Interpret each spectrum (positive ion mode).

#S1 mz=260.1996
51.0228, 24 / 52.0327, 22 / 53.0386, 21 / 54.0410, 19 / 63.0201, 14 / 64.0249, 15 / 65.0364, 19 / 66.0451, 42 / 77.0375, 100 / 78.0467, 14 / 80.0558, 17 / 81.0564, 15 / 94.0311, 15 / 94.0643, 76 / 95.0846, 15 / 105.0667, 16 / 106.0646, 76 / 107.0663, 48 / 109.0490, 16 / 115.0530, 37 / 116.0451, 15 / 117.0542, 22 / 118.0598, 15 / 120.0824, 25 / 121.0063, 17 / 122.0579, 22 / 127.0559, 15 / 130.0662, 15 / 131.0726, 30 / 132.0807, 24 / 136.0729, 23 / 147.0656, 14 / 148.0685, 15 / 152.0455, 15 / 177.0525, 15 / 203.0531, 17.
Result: Ion formula probably C17H26NO+. Some main peaks are unassigned, so the spectrum may be mixed. Observed at 1.6 min.

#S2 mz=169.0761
50.0133, 14 / 51.0216, 16 <C4H3+> / 52.0296, 9 / 53.0383, 2 / 53.9382, 2 / 56.0353, 6 / 57.9358, 6 / 61.0050, 2 / 62.0121, 22 / 63.0229, 100 <C5H3+> / 65.0398, 39 <C5H5+> / 74.0116, 9 / 75.0242, 4 / 76.0195, 12 / 76.0303, 6 / 77.0383, 22 <C6H5+ (loss of C5H4N2)> / 83.0300, 9 / 85.0052, 7 / 86.0156, 10 / 88.0173, 13 / 88.0326, 7 / 89.0363, 49 / 90.0460, 33 / 98.0121, 9 / 102.0462, 7 / 103.0521, 5 / 113.0376, 25 <C9H5+ (loss of C2H4N2)> / 114.0294, 3 / 114.0464, 8 / 115.0525, 40 <C9H7+ (loss of C2H2N2)> / 116.0613, 8 / 140.0476, 14 <C10H6N+ (loss of CH3N)> / 151.0440, 2.
Result: [M+H]+ of C11H8N2; best candidate, uncertain: Norharman, c1ccc2c(c1)[nH]c1cnccc12. Confidence 0.51. Observed at 1.6 min.
Ranked candidates for C11H8N2 [M+H]+: Norharman, c1ccc2c(c1)[nH]c1cnccc12 (0.51) | C1=Cc2c[nH]c3cccc(c23)C=N1 (0.04) | none of these (0.45)

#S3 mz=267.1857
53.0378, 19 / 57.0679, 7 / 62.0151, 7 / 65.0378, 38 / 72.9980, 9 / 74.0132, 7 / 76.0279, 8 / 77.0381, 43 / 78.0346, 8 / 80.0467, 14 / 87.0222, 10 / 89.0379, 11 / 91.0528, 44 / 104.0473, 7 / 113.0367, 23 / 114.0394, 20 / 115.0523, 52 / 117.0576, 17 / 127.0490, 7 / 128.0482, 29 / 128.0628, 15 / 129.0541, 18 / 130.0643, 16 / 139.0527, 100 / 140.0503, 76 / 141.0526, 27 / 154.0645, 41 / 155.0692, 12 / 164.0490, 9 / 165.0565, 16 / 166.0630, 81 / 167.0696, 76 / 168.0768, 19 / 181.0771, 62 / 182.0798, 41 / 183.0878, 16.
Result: Likely calcium adduct ion: CaC14H29NO+. Confidence 0.55. Observed at 1.7 min.

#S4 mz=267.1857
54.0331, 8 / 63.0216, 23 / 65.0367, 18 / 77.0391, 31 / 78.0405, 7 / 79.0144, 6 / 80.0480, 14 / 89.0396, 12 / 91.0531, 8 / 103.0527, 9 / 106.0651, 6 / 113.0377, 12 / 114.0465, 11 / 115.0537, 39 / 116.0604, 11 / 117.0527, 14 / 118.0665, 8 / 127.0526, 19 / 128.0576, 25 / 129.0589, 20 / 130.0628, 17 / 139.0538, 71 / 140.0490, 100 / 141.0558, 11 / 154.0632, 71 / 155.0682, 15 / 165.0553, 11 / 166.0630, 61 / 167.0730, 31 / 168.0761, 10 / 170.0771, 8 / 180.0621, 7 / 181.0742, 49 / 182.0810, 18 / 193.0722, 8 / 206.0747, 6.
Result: Likely calcium adduct ion: CaC14H29NO+. Confidence 0.55. Observed at 1.7 min.

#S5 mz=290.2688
55.0422, 56 / 55.0531, 37 <C4H7+> / 56.0488, 28 <C3H6N+> / 57.0706, 100 <C4H9+> / 58.0637, 48 <C3H8N+> / 70.0488, 7 / 70.0657, 27 <C4H8N+> / 77.0352, 25 / 84.0817, 18 <C5H10N+> / 143.0533, 35.
Result: Tentatively 2-[decyl-[2-(2-hydroxyethoxy)ethyl]amino]ethanol, CCCCCCCCCCN(CCO)CCOCCO or a related isomer (C16H35NO3, [M+H]+). Confidence 0.50. Observed at 1.7 min.
Ranked candidates for C16H35NO3 [M+H]+: 2-[decyl-[2-(2-hydroxyethoxy)ethyl]amino]ethanol, CCCCCCCCCCN(CCO)CCOCCO (0.43) | 2-[2-decoxyethyl(2-hydroxyethyl)amino]ethanol, CCCCCCCCCCOCCN(CCO)CCO (0.30) | none of these (0.27)

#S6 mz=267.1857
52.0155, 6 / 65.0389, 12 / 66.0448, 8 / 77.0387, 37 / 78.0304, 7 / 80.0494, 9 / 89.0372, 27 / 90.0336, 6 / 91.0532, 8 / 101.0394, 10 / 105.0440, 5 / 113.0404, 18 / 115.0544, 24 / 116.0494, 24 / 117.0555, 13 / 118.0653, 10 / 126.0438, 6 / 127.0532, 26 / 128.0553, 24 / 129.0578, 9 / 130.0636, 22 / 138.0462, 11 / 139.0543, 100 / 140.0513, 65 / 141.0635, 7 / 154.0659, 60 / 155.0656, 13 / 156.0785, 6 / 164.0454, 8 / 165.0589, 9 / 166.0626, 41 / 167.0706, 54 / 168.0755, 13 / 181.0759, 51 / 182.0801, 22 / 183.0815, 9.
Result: Likely calcium adduct ion: CaC14H29NO+. Confidence 0.55. Observed at 1.7 min.

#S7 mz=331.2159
70.0654, 5 <C4H8N+> / 91.0553, 10 <C7H7+> / 115.0527, 10 <C9H7+> / 116.0554, 5 / 130.0632, 7 <C9H8N+> / 131.0698, 6 / 142.0678, 7 / 143.0719, 11 / 144.0790, 14 <C10H10N+> / 151.0531, 5 <C12H7+> / 154.0635, 4 <C11H8N+> / 155.0666, 5 / 156.0788, 31 <C11H10N+> / 157.0876, 22 / 158.0952, 100 <C11H12N+> / 159.0952, 9 / 168.0803, 4 <C12H10N+> / 169.0910, 4 / 170.0933, 16 / 171.1028, 33 / 172.1055, 8 / 184.1093, 5 / 208.1149, 6 / 209.1191, 7 / 217.0862, 5 / 258.1263, 23 <C19H16N+ (loss of C4H11N)> / 259.1288, 6 / 270.1105, 5 / 273.1335, 6 / 283.1161, 9 / 284.1380, 4 / 285.1381, 25 / 286.1402, 14 / 287.1541, 4 <C20H19N2+ (loss of C3H8)> / 299.1544, 37 / 300.1576, 7.
Result: [M]+ of C23H27N2; best candidate, uncertain: CN1C(=CC2=[N+](C)c3ccccc3C2(C)C)C(C)(C)c2ccccc21. Confidence 0.59. Observed at 1.7 min.
Ranked candidates for C23H27N2 [M]+: CN1C(=CC2=[N+](C)c3ccccc3C2(C)C)C(C)(C)c2ccccc21 (0.59) | none of these (0.41)

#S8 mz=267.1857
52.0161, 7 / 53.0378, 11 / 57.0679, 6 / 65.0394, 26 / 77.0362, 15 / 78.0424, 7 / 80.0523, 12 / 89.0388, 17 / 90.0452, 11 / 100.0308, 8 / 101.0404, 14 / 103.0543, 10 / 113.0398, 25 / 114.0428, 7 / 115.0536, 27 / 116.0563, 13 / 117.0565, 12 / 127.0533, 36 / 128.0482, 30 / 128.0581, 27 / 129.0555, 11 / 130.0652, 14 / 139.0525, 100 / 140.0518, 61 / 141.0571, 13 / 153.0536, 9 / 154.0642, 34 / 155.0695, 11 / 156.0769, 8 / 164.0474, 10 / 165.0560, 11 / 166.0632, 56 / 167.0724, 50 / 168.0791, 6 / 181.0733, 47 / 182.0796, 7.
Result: Likely calcium adduct ion: CaC14H29NO+. Confidence 0.55. Observed at 1.7 min.

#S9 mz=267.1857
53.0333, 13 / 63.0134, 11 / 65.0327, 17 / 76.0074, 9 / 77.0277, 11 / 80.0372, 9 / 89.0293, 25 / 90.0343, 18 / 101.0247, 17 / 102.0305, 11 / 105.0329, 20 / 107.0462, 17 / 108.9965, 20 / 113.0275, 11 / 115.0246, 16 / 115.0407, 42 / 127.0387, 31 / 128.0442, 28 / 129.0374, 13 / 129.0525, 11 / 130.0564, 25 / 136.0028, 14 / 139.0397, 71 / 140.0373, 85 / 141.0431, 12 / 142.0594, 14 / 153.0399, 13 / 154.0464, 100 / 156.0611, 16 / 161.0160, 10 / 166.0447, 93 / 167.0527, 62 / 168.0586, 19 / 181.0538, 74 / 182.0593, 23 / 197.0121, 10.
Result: Ion formula probably C18H23N2+. This scan alone may not settle the call. Some main peaks are unassigned, so the spectrum may be mixed. Observed at 1.7 min.

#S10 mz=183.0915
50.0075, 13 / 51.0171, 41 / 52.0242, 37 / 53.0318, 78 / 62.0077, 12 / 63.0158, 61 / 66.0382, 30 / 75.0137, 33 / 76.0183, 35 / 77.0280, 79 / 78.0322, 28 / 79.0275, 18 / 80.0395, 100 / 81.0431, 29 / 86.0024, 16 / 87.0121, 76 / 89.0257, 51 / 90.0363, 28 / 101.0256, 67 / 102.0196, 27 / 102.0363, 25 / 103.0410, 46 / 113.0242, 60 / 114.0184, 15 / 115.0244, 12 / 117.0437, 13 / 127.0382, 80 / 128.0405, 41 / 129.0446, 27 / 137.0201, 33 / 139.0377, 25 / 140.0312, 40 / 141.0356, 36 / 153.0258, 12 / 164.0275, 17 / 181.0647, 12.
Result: The ion is C12H11N2+. This scan alone may not settle the call. Some main peaks are unassigned, so the spectrum may be mixed. Observed at 1.7 min.

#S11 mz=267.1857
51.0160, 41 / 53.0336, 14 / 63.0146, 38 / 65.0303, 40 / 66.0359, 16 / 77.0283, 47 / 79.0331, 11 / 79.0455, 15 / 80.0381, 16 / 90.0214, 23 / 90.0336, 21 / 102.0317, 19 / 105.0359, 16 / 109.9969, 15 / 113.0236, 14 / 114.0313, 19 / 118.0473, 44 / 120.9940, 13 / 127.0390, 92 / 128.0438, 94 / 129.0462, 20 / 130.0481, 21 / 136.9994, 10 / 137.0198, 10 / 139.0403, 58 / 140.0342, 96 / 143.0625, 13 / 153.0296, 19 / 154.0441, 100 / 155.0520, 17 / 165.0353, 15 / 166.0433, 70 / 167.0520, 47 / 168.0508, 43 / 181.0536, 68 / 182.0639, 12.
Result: Ion formula probably C18H23N2+. This scan alone may not settle the call. Some main peaks are unassigned, so the spectrum may be mixed. Observed at 1.7 min.

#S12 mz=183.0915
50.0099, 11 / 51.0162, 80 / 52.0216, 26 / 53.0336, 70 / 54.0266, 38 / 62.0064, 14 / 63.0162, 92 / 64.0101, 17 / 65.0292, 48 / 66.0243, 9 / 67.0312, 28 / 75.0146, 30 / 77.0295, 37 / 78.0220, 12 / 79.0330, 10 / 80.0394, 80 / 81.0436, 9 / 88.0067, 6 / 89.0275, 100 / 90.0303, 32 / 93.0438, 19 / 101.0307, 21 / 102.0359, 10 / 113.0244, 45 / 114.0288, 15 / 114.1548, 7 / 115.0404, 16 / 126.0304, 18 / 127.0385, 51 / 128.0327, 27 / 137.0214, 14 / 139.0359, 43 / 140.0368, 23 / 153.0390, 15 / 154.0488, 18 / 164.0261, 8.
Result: The ion is C12H11N2+. This scan alone may not settle the call. Some main peaks are unassigned, so the spectrum may be mixed. Observed at 1.7 min.

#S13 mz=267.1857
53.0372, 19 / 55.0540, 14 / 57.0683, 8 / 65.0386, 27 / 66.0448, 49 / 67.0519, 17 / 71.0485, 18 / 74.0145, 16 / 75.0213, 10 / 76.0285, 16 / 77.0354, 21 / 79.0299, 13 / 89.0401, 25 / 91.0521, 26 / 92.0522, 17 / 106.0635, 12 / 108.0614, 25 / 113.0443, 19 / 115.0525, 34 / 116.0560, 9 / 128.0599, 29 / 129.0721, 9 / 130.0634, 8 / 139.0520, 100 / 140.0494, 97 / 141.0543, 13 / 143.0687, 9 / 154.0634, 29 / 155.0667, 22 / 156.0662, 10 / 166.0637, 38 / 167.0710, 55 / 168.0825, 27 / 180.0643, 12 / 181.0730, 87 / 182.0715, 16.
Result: The ion is C18H23N2+. This scan alone may not settle the call. Some main peaks are unassigned, so the spectrum may be mixed. Observed at 1.7 min.

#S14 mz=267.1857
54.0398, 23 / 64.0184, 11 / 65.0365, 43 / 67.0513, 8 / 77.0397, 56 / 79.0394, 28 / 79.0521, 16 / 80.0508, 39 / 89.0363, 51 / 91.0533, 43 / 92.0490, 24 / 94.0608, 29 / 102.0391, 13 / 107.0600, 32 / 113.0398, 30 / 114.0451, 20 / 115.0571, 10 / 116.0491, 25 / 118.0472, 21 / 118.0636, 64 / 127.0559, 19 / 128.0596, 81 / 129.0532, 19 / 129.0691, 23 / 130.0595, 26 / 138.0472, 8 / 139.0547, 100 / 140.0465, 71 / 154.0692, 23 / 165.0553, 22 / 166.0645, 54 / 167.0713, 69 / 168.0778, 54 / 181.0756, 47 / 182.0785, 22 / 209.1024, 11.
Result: Likely calcium adduct ion: CaC14H29NO+. Confidence 0.55. Observed at 1.7 min.

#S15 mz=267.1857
52.0164, 33 <C3H2N+> / 57.0682, 12 <C4H9+> / 66.0449, 19 / 74.0117, 14 / 77.0386, 100 <C6H5+> / 80.0477, 37 <C5H6N+> / 87.0204, 12 / 89.0376, 50 <C7H5+> / 93.0584, 43 / 104.0472, 17 / 107.0613, 35 <C6H7N2+> / 113.0403, 15 / 114.0351, 18 / 114.0513, 17 / 115.0520, 29 / 117.0549, 48 / 118.0625, 51 / 127.0515, 30 / 128.0585, 48 / 129.0624, 24 / 130.0679, 17 / 132.0688, 12 / 138.0445, 13 / 139.0535, 91 <C11H7+> / 140.0502, 96 <C10H6N+> / 141.0523, 17 / 154.0633, 58 <C11H8N+> / 155.0681, 26 / 155.0780, 15 / 164.0517, 17 / 166.0628, 52 / 167.0723, 49 / 168.0750, 90 / 169.0867, 14 / 181.0739, 79 <C12H9N2+ (loss of C6H14)> / 191.0753, 24.
Result: The ion is C18H23N2+. This scan alone may not settle the call. Confidence 0.97. Observed at 1.8 min.

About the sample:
Source: Antarctic bacteria
Instrument: Agilent QTOF
This injection: treatment: sodium nitroprusside (SNP); medium: IMA
Title: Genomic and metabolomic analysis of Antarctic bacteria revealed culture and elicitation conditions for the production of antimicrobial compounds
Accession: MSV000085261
